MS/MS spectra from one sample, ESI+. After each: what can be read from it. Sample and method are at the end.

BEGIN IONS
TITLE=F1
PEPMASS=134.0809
60.0422 4
60.0447 20 C2H6NO+ (C3H6O2 lost)
61.0527 14
72.0811 100 C4H10N+ (CH2O3 lost)
85.0227 3
99.9240 4
134.0812 27 precursor
END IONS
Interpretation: Ion C5H12NO3+, likely [M+H]+ of C5H11NO3; structure open. (p = 0.85). Observed at 143 s. CE 53.

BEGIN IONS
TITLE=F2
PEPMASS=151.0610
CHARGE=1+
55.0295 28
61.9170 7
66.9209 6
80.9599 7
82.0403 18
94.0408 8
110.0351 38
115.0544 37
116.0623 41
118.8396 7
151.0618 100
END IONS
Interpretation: The ion is C6H7N4O+. Observed at 221 s. CE 53.

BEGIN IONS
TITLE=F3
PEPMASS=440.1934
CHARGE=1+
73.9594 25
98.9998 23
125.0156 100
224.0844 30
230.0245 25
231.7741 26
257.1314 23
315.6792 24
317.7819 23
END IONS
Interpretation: Candidate ion formulas, none certain: C16H37NNaO7P2+ 0.67; C21H31ClN3O5+ 0.19; C20H31N3O6P+ 0.13. If right, neutral C16H37NO7P2, [M+Na]+. Observed at 146 s. CE 53.

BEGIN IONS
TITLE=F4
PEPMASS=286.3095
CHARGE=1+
57.0702 8 C4H9+
58.0656 100 C3H8N+
71.0361 5
132.9728 6
268.1980 7
270.8568 5
286.3116 42 precursor
END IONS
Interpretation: Ion formula probably C18H40NO+. (p = 0.65). Observed at 221 s. CE 53.

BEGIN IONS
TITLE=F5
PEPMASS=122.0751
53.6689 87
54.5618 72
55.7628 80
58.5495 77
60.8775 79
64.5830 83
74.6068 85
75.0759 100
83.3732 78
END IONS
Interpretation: Ion formula probably C2H9N4O2+. What was isolated is the M+1 isotope of that ion. Observed at 211 s. CE 53.

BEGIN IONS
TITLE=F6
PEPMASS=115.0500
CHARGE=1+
50.0164 19
51.9156 15
55.0183 58 C3H3O+ (CH4N2O lost)
70.0654 22
72.0447 100 C3H6NO+ (HNCO lost)
79.9035 18
115.0501 53 precursor
END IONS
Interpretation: Ion C4H7N2O2+, likely [M+H]+ of C4H6N2O2; structure open. (p = 0.83). Observed at 97 s. CE 53.
Ranked candidates for C4H6N2O2 [M+H]+: N-carbamoylprop-2-enamide, C=CC(=O)NC(N)=O 0.12; 5,6-Dihydrouracil, O=C1CCNC(=O)N1 0.07; not listed 0.81

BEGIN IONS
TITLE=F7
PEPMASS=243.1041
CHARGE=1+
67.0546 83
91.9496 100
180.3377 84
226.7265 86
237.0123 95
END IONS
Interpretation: The ion is C12H19O3S+. A better scan would help confirm this. Some main peaks are unassigned, so the spectrum may be mixed. Observed at 63 s. CE 53.

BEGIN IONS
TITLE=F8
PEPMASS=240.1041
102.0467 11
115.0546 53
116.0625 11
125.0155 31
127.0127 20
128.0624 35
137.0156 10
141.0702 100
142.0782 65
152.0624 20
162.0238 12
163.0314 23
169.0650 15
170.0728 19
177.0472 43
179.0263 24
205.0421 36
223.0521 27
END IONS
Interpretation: No confident match or formula. The spectrum may be mixed. Observed at 87 s. CE 53.

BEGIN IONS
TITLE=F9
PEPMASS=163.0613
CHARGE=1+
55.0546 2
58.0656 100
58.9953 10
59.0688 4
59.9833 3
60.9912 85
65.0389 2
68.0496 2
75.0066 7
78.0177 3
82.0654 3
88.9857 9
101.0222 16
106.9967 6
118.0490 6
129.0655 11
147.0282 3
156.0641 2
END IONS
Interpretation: The ion is C6H12NO2S+. What was isolated is the M+1 isotope of that ion. Observed at 178 s. CE 53.

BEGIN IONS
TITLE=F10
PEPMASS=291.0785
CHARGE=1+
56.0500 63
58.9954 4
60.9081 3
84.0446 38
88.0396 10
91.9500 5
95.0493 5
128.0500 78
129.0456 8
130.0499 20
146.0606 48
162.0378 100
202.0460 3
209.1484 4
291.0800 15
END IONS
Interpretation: Neutral losses: C5H7NO3 to 162.0378. Candidate ion formulas, none certain: C14H15N2O3S+ 0.44. Observed at 84 s. CE 53.

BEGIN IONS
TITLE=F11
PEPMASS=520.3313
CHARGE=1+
89.0601 49 C4H9O2+
91.9520 20
310.3326 14
503.3088 49 C22H47O12+ (NH3 lost)
520.3340 100 precursor
END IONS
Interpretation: [M+NH4]+ of C22H46O12; best candidate, uncertain: undecaethylene glycol, OCCOCCOCCOCCOCCOCCOCCOCCOCCOCCOCCO. Likely class: Organooxygen compounds. (p = 0.56). Observed at 127 s. CE 53.
Ranked candidates for C22H46O12 [M+NH4]+: undecaethylene glycol, OCCOCCOCCOCCOCCOCCOCCOCCOCCOCCOCCO 0.56; not listed 0.44

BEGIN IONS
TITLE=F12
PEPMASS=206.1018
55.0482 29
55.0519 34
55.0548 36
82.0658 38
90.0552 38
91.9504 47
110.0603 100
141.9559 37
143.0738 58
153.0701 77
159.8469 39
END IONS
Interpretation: Ion formula probably C8H16NO5+. Some main peaks are unassigned, so the spectrum may be mixed. Observed at 159 s. CE 53.

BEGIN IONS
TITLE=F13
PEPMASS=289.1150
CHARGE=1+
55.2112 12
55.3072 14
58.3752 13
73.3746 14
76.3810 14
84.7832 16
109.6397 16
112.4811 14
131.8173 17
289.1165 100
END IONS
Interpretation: Ion formula probably C13H18N2NaO4+. Another ion of the same compound would help confirm this. Some main peaks are unassigned, so the spectrum may be mixed. Observed at 87 s. CE 53.

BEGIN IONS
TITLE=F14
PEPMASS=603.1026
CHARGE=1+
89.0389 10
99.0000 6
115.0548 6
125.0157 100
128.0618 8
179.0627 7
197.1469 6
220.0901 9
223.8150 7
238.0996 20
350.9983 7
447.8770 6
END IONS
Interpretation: Not annotated. Observed at 198 s. CE 53.

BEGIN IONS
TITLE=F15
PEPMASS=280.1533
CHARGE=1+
53.0390 25 C4H5+
55.0547 24 C4H7+
67.0546 58 C5H7+
79.0544 44 C6H7+
81.0700 23 C6H9+
91.0545 81 C7H7+
91.9504 27
95.0493 41 C6H7O+
105.0702 35 C8H9+
115.0548 48 C9H7+
128.0626 100 C10H8+•
129.0703 42 C10H9+
141.0704 22 C11H9+
143.0860 49 C11H11+
171.0811 21 C12H11O+
173.9527 18
245.1175 35 C15H17O3+ (H2O + NH3 lost)
263.1283 48 C15H19O4+ (NH3 lost)
END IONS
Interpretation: Ion C15H22NO4+, likely [M+NH4]+ of C15H18O4; structure open. (p = 0.77). Observed at 60 s. CE 53.

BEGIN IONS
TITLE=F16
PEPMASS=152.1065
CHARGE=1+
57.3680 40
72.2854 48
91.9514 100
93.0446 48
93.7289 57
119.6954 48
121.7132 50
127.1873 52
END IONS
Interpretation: Ion formula probably C9H14NO+. A better scan would help confirm this. Some main peaks are unassigned, so the spectrum may be mixed. Observed at 73 s. CE 53.

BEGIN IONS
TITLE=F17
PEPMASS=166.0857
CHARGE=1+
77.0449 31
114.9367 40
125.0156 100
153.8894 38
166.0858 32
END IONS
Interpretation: Ion formula probably C9H12NO2+. Some main peaks are unassigned, so the spectrum may be mixed. The spectrum may be mixed. Observed at 87 s. CE 53.

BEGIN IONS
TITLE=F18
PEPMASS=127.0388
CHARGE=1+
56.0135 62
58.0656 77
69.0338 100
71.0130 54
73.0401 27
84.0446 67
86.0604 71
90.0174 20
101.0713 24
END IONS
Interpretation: Ion formula probably C6H7O3+. A better scan would help confirm this. Some main peaks are unassigned, so the spectrum may be mixed. Observed at 166 s. CE 53.

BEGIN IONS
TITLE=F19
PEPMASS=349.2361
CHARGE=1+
53.0393 25 C4H5+
55.0184 27 C3H3O+
55.0548 33 C4H7+
59.0496 20 C3H7O+
67.0545 63 C5H7+
79.0545 70 C6H7+
91.0545 100 C7H7+
93.0702 56 C7H9+
95.0496 77 C6H7O+
105.0709 43 C8H9+
115.0544 28 C9H7+
131.0858 26 C10H11+
303.3242 23
308.1625 27
349.2367 34 precursor
END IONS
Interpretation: Ion C21H33O4+, likely [M+H]+ of C21H32O4; structure open. (p = 0.72). Observed at 60 s. CE 53.

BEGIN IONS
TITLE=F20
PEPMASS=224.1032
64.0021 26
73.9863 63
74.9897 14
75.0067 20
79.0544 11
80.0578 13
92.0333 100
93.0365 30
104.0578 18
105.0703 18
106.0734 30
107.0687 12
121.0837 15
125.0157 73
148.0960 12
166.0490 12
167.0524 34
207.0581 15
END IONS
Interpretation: No annotation. The spectrum may be mixed. Observed at 237 s. CE 53.

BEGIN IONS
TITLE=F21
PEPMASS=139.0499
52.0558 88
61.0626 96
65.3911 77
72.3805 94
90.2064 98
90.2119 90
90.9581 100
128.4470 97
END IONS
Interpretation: Ion C6H7N2O2+, likely [M+H]+ of C6H6N2O2; structure open. Some main peaks are unassigned, so the spectrum may be mixed. The spectrum may be mixed. Observed at 21 s. CE 53.

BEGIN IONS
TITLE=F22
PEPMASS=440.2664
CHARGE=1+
53.9044 25
57.0703 100 C4H9+
71.0857 66 C5H11+
91.9502 93
99.0081 98 C4H3O3+
101.0232 38 C4H5O3+
188.2159 35
327.7628 37
END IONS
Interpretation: [M+NH4]+ of C20H38O7S; best candidate, uncertain: Docusate, CCCCC(CC)COC(=O)CC(C(=O)OCC(CC)CCCC)S(=O)(=O)O. Likely class: Fatty Acyls. (p = 0.56). Observed at 47 s. CE 53.
Ranked candidates for C20H38O7S [M+NH4]+: Docusate, CCCCC(CC)COC(=O)CC(C(=O)OCC(CC)CCCC)S(=O)(=O)O 0.56; 1,4-dioctoxy-1,4-dioxobutane-2-sulfonic acid, CCCCCCCCOC(=O)CC(C(=O)OCCCCCCCC)S(=O)(=O)O 0.04; 4-hexadecoxy-4-oxo-3-sulfobutanoic acid, CCCCCCCCCCCCCCCCOC(=O)C(CC(=O)O)S(=O)(=O)O 0.04; 4-hexadecoxy-4-oxo-2-sulfobutanoic acid, CCCCCCCCCCCCCCCCOC(=O)CC(C(=O)O)S(=O)(=O)O 0.03; not listed 0.33

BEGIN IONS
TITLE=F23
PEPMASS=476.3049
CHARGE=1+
67.0696 8
87.0445 13 C4H7O2+
89.0599 63 C4H9O2+
91.9489 9
96.0547 7
459.2807 54 C20H43O11+ (NH3 lost)
476.3061 100 precursor
END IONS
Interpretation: [M+NH4]+ of C20H42O11; probably decaethylene glycol, OCCOCCOCCOCCOCCOCCOCCOCCOCCOCCO or a near isomer. (p = 0.71). Observed at 113 s. CE 53.
Ranked candidates for C20H42O11 [M+NH4]+: decaethylene glycol, OCCOCCOCCOCCOCCOCCOCCOCCOCCOCCO 0.47; not listed 0.53

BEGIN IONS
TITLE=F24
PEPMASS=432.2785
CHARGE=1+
87.0446 10 C4H7O2+
89.0600 100 C4H9O2+
101.9963 6
133.0862 7 C6H13O3+
163.1114 7 C11H15O+
237.2377 6
415.2551 95 C18H39O10+ (NH3 lost)
432.2820 73 precursor
END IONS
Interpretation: Likely Nonaethylene glycol, OCCOCCOCCOCCOCCOCCOCCOCCOCCO (C18H38O10, [M+NH4]+). Likely class: Organooxygen compounds. (p = 0.76). Observed at 103 s. CE 53.
Ranked candidates for C18H38O10 [M+NH4]+: Nonaethylene glycol, OCCOCCOCCOCCOCCOCCOCCOCCOCCO 0.76; not listed 0.24

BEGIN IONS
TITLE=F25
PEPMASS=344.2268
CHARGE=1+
58.9417 2
65.9145 2
87.0443 3
89.0599 68 C4H9O2+
95.0675 2
114.1216 2
133.0863 11 C6H13O3+
177.1129 4 C8H17O4+
238.9214 2
251.9550 2
327.2019 100 C14H31O8+ (NH3 lost)
344.2283 8 precursor
END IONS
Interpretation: [M+NH4]+ of C14H30O8; best candidate, uncertain: heptaethylene glycol, OCCOCCOCCOCCOCCOCCOCCO. Likely class: Organooxygen compounds. (p = 0.55). Observed at 94 s. CE 53.
Ranked candidates for C14H30O8 [M+NH4]+: heptaethylene glycol, OCCOCCOCCOCCOCCOCCOCCO 0.55; not listed 0.45

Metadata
Organism or sample type: Rattus norvegicus
Instrument: Thermo Q Exactive Orbitrap
Health: control (group housed)
Dose: 15 mg/kg/day
Material: serum
Treatment: fluoxetine
Time: 3 weeks treatment
Sample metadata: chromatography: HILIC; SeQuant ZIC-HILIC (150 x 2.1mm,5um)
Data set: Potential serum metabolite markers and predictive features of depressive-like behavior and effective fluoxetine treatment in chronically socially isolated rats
